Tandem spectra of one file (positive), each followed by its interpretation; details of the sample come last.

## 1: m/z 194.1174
[58.066,18] (C3H8N+)
[89.060,2]
[107.049,3] (C7H7O+)
[135.044,58] (C8H7O2+)
[136.047,2]
[152.107,2]
[180.102,1]
[194.118,100] (C11H16NO2+ (precursor))
Assignment: [M]+ of C11H16NO2; best candidate, uncertain: (4-carboxyphenyl)methyl-trimethylazanium, C[N+](C)(C)Cc1ccc(C(=O)O)cc1. (p = 0.58). Retention 4.6 min.
Ranked candidates for C11H16NO2 [M]+: (4-carboxyphenyl)methyl-trimethylazanium, C[N+](C)(C)Cc1ccc(C(=O)O)cc1, p=0.58 | (3-carboxyphenyl)methyl-trimethylazanium, C[N+](C)(C)Cc1cccc(C(=O)O)c1, p=0.06 | other, p=0.36

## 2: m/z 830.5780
[243.138,14] (C16H19O2+)
[245.154,8] (C16H21O2+)
[271.169,13] (C18H23O2+)
[307.242,14] (C23H31+)
[335.237,29] (C24H31O+)
[353.248,100] (C24H33O2+)
[354.251,10]
[371.259,41] (C24H35O3+)
[389.269,62] (C24H37O4+)
[407.280,63] (C24H39O5+)
Assignment: [2M+NH4]+ of C24H38O5; probably 3-Dehydrocholic acid, CC(CCC(=O)O)C1CCC2C3C(O)CC4CC(=O)CCC4(C)C3CC(O)C12C or a near isomer. Another ion of the same compound would help confirm this. (p = 0.78). Retention 4.6 min.

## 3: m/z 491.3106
[84.081,100] (C5H10N+)
[128.070,27] (C6H10NO2+)
[128.107,18] (C7H14NO+)
[130.086,50] (C6H12NO2+)
[166.160,24] (C11H20N+)
[183.186,26] (C11H23N2+)
[255.170,34] (C13H23N2O3+)
[327.196,21] (C21H27O3+)
[473.302,94] (C27H41N2O5+)
[491.304,20]
Assignment: Ion formula probably C27H43N2O6+. (p = 0.77). Retention 4.6 min.

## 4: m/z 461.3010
[69.070,14] (C5H9+)
[84.081,94] (C5H10N+)
[130.087,41] (C6H12NO2+)
[133.065,11] (C9H9O+)
[274.144,79] (C16H20NO3+)
[337.176,100] (C17H25N2O5+)
[375.228,28] (C21H31N2O4+)
[393.239,58] (C21H33N2O5+)
[405.240,25] (C22H33N2O5+)
[461.299,27] (C26H41N2O5+ (precursor))
Assignment: C26H41N2O5+; most likely C26H40N2O5 as [M+H]+. No structure assigned. (p = 0.87). Retention 4.7 min.

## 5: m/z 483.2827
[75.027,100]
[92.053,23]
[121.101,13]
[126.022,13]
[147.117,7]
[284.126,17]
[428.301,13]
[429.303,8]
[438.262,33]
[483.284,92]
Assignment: Composition C26H40N2NaO5+; not identified further. Another ion of the same compound would help confirm this. Retention 4.7 min.

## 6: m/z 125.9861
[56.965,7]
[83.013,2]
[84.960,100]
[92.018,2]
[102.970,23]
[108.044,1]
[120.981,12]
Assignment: Likely calcium adduct ion: CaC3H4NO2+. (p = 0.65). Retention 4.7 min.

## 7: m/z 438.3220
[243.138,23]
[307.241,26] (C23H31+)
[353.248,100] (C24H33O2+)
[354.251,52]
[355.259,24]
[371.255,33]
[372.262,21]
[389.269,48] (C24H37O4+)
[390.271,21]
[407.278,29] (C24H39O5+)
Assignment: [M+NH4]+ of C25H40O5; best candidate, uncertain: COC(=O)CCC(C)C1CCC2C3C(O)CC4CC(O)CCC4(C)C3CC(=O)C12C. (p = 0.51). Retention 4.6 min.
Ranked candidates for C25H40O5 [M+NH4]+: COC(=O)CCC(C)C1CCC2C3C(O)CC4CC(O)CCC4(C)C3CC(=O)C12C, p=0.51 | COC(=O)CCC(C)C1CCC2C3CCC4CC(O)CCC4(C)C3C(O)C(=O)C12C, p=0.05 | other, p=0.44

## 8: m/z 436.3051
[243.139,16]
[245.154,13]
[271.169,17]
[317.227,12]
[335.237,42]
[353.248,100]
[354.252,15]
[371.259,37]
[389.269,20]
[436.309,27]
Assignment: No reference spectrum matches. Formula candidates: C25H42NO5+ 0.61. Under C25H42NO5+: fragments: 389.269 C24H37O4+, 371.259 C24H35O3+, 353.248 C24H33O2+, 335.237 C24H31O+, 317.227 C24H29+, 245.154 C16H21O2+. Retention 4.6 min.
